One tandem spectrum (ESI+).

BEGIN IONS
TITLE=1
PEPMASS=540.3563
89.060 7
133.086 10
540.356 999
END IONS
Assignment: Best ion formula, uncertain: C26H54NO8S+. Elutes at 9.0 min.
Annotated peaks: 540.356 precursor; 133.086 C6H13O3+; 89.060 C4H9O2+
Structure candidates for C26H50O8S [M+NH4]+, most likely first: CCCCCCCCC=CCCCCCCCCOCCOCCOCCOC(=O)CS(=O)(=O)O: 0.35; none of these: 0.65

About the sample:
Source: Homo sapiens
Mass spectrometer: maXis
Study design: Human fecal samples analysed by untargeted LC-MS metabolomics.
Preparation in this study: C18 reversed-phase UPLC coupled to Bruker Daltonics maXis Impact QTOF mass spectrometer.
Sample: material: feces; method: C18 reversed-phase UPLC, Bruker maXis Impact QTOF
Data set: ONR - Human- QTOF
Keywords: human, fecal
